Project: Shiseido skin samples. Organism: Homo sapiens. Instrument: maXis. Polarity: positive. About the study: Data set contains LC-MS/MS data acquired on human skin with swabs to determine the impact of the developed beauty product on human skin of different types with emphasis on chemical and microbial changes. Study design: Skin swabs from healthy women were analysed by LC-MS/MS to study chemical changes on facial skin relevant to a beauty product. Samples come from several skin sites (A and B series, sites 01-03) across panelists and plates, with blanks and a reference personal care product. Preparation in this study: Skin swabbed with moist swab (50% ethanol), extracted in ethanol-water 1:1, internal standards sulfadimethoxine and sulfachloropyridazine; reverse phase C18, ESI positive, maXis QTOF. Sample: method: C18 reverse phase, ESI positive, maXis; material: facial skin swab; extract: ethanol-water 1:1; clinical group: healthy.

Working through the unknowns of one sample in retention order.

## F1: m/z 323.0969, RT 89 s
peak(115.040, 94) [C5H7O3+]; peak(129.096, 49);
peak(145.013, 98); peak(225.065, 118);
peak(233.069, 207); peak(251.081, 179);
peak(277.096, 999) [C15H14N2NaO2+ loss of CH2O2]; peak(278.066, 76);
peak(278.126, 92); peak(295.106, 218) [C15H16N2NaO3+ loss of CO];
peak(295.184, 60); peak(303.981, 59);
peak(304.909, 65); peak(306.145, 48);
peak(306.862, 54); peak(323.099, 193) [C16H16N2NaO4+ (precursor)]
Call: Ion formula probably C16H16N2NaO4+.

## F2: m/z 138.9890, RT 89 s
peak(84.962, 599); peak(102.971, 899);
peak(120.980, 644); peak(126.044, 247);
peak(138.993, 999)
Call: Likely inorganic or metal-containing ion. This scan alone may not settle the call.

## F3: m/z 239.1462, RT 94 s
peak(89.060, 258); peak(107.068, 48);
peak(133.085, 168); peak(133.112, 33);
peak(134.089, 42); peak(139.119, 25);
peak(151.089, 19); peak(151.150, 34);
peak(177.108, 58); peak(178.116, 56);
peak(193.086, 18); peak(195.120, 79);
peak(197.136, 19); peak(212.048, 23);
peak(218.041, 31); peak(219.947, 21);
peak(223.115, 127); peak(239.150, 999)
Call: Ion formula probably C10H23O6+. This scan alone may not settle the call.

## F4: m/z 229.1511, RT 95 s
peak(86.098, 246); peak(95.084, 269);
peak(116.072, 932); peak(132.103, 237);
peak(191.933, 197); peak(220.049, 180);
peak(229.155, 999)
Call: By mass alone: 86.098 C5H12N+. No confident formula. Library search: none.

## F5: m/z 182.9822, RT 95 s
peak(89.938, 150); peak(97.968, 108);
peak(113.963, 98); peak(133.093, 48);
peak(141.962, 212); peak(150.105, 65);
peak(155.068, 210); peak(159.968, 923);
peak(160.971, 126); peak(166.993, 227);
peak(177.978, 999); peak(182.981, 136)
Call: Likely inorganic or metal-containing ion.

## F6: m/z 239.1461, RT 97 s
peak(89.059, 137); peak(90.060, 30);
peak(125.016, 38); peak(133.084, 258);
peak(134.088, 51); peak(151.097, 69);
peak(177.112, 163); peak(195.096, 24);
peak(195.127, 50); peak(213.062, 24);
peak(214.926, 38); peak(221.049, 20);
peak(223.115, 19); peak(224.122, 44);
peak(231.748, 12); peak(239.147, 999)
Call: Ion formula probably C10H23O6+. This scan alone may not settle the call.

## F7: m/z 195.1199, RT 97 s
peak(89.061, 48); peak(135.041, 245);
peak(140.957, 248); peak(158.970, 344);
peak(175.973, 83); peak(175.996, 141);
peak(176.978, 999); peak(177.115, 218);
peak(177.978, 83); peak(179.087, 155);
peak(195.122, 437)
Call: Ion formula probably C11H16NO2+. What was isolated is the M+1 isotope of that ion.

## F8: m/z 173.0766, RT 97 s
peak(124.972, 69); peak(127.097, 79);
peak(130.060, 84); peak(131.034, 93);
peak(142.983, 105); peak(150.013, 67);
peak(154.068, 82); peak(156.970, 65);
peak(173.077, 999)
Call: Ion formula probably C6H14NaO4+. This ion alone may not settle the call.

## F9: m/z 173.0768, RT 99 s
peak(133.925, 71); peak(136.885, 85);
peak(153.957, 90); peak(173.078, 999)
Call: Ion formula probably C6H14NaO4+. This ion alone may not settle the call.

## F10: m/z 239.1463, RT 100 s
peak(89.061, 227) [C4H9O2+]; peak(90.060, 24);
peak(116.070, 26); peak(119.080, 28);
peak(133.085, 394) [C6H13O3+]; peak(133.119, 26);
peak(134.087, 32); peak(177.108, 109);
peak(180.946, 29); peak(195.122, 61) [C8H19O5+ loss of C2H4O];
peak(196.147, 33); peak(198.952, 21);
peak(216.966, 22); peak(221.138, 17) [C10H21O5+ loss of H2O];
peak(223.125, 49); peak(229.073, 36);
peak(237.066, 25); peak(239.148, 999) [C10H23O6+ (precursor)]
Call: [M+H]+ of C10H22O6, probably pentaethylene glycol, OCCOCCOCCOCCOCCO. Likely class: Organooxygen compounds. This scan alone may not settle the call.
Chance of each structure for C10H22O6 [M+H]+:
  pentaethylene glycol, OCCOCCOCCOCCOCCO: 84%
  other: 16%

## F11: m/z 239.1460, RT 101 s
peak(89.060, 209) [C4H9O2+]; peak(89.078, 42);
peak(90.062, 21); peak(107.065, 23);
peak(133.084, 475) [C6H13O3+]; peak(134.088, 25);
peak(151.093, 51); peak(177.113, 132) [C8H17O4+ loss of C2H6O2];
peak(195.119, 27); peak(223.120, 33) [C9H19O6+ loss of CH4];
peak(230.927, 30); peak(239.147, 999) [C10H23O6+ (precursor)]
Call: [M+H]+ of C10H22O6, probably pentaethylene glycol, OCCOCCOCCOCCOCCO. Likely class: Organooxygen compounds. This scan alone may not settle the call.
Chance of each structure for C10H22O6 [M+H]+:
  pentaethylene glycol, OCCOCCOCCOCCOCCO: 83%
  other: 17%

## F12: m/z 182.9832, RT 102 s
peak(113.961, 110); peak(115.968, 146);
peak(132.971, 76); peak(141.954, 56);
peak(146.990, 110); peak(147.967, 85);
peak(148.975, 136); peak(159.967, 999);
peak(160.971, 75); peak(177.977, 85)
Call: Likely inorganic or metal-containing ion.

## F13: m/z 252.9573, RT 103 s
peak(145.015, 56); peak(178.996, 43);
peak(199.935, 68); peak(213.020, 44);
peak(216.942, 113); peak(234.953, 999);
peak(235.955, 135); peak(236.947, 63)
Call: Likely inorganic or metal-containing ion.

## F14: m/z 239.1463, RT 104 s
peak(89.059, 216) [C4H9O2+]; peak(93.070, 27) [C7H9+];
peak(107.072, 22) [C4H11O3+]; peak(133.085, 529) [C6H13O3+];
peak(134.087, 57); peak(151.095, 76) [C6H15O4+ loss of C4H8O2];
peak(177.116, 43); peak(195.123, 113) [C8H19O5+ loss of C2H4O];
peak(237.065, 24); peak(239.147, 999) [C10H23O6+ (precursor)]
Call: [M+H]+ of C10H22O6, probably pentaethylene glycol, OCCOCCOCCOCCOCCO. This scan alone may not settle the call.
Chance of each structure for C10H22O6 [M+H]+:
  pentaethylene glycol, OCCOCCOCCOCCOCCO: 76%
  other: 24%

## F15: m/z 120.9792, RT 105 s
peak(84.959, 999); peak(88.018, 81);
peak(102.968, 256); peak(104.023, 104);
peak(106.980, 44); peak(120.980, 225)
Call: Precursor loses H2O to 102.968, 2 H2O to 84.959. No confident formula. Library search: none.

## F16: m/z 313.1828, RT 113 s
peak(89.061, 63) [C4H9O2+]; peak(101.060, 102) [C5H9O2+];
peak(133.084, 345) [C6H13O3+]; peak(145.083, 86);
peak(149.062, 39) [C9H9O2+]; peak(163.096, 98) [C7H15O4+];
peak(207.052, 101); peak(207.121, 150) [C9H19O5+];
peak(219.079, 81); peak(226.136, 108);
peak(251.145, 112); peak(269.169, 120);
peak(276.911, 43); peak(296.182, 115);
peak(297.063, 79); peak(313.185, 999) [C13H29O8+ (precursor)]
Call: Likely formula C13H28O8 ([M+H]+, ion C13H29O8+). Likely class: Glycerolipids. This scan alone may not settle the call.
Chance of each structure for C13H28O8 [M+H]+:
  OCCOCCOCCOCC(O)COCCOCCO (in silico): 9%
  pentaerythritol ethoxylate (3/4 EO/OH), OCCOCC(COCCO)(COCCO)COCCO: 5%
  OCCOCCOCCOCCOCC(O)COCCO (in silico): 3%
  other: 83%

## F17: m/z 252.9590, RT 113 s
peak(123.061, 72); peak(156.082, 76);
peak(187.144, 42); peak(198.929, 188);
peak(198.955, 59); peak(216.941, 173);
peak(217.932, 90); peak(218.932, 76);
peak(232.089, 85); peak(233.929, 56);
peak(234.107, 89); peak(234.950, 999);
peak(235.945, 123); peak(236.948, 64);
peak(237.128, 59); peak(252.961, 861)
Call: Likely inorganic or metal-containing ion.

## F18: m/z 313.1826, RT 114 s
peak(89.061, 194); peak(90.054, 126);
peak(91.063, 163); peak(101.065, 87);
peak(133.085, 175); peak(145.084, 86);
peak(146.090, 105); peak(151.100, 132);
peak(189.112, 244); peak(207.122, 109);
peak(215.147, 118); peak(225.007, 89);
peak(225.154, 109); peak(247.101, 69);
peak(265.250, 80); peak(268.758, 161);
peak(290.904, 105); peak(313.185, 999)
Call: Ion formula probably C13H29O8+. This scan alone may not settle the call.

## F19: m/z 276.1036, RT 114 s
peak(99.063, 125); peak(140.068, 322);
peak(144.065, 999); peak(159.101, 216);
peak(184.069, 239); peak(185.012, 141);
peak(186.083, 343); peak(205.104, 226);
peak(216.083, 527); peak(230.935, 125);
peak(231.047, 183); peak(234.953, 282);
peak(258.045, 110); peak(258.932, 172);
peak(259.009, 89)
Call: Precursor loses C2H7N to 231.047, C2H4O2 to 216.083. Ranked ion formulas (unconfirmed): C15H15FNO3+, score 0.20. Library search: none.

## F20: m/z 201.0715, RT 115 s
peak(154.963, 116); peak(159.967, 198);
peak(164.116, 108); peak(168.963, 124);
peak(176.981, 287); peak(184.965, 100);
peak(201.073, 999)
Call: Likely inorganic or metal-containing ion. This scan alone may not settle the call.

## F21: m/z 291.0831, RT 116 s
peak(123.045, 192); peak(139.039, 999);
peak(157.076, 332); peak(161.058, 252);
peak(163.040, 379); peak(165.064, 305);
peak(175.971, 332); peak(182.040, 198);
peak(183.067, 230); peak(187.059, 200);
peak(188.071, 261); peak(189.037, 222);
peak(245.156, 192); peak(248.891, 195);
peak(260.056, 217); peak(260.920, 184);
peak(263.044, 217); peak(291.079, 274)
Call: Composition C15H15O6+; not identified further. This scan alone may not settle the call.

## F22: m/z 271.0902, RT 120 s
peak(139.087, 168) [C7H11N2O+]; peak(155.005, 82);
peak(163.091, 63); peak(183.072, 191);
peak(208.147, 55); peak(212.922, 59);
peak(216.937, 43); peak(225.054, 67);
peak(226.104, 50); peak(229.081, 999) [C9H13N2O5+ loss of C2H2O];
peak(230.078, 60); peak(234.954, 250);
peak(253.087, 72); peak(253.957, 53);
peak(253.980, 52); peak(254.030, 40);
peak(271.092, 703) [C11H15N2O6+ (precursor)]
Call: Likely formula C11H14N2O6 ([M+H]+, ion C11H15N2O6+). This scan alone may not settle the call.

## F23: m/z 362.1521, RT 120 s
peak(123.042, 180) [C2H7N2O4+]; peak(141.066, 176);
peak(151.152, 170); peak(209.092, 305);
peak(216.084, 251) [C13H11FNO+]; peak(231.093, 147);
peak(234.084, 224); peak(254.115, 158);
peak(255.092, 344) [C15H12FN2O+]; peak(311.098, 180);
peak(326.901, 226); peak(327.120, 288);
peak(328.125, 261); peak(341.877, 222);
peak(345.127, 999) [C18H18FN2O4+ loss of NH3]; peak(346.130, 396);
peak(350.868, 164); peak(354.925, 170)
Call: Ion formula probably C18H21FN3O4+.

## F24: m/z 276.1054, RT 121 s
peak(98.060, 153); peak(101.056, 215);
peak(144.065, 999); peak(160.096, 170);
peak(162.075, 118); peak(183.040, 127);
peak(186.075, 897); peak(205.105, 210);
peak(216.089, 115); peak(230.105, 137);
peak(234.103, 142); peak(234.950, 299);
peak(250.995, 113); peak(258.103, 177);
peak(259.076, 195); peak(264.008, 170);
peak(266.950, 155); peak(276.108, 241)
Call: Precursor loses C5H8O4 to 144.065. Ranked ion formulas (unconfirmed): C11H18NO7+, score 0.32; C9H19NNaO7+, score 0.22. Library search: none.

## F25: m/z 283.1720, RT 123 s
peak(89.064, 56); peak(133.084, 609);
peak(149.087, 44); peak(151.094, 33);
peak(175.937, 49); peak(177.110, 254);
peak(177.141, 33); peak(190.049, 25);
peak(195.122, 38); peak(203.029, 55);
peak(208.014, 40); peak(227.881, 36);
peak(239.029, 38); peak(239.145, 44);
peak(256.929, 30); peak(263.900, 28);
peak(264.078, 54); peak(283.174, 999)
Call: Composition C12H27O7+; not identified further. This scan alone may not settle the call.
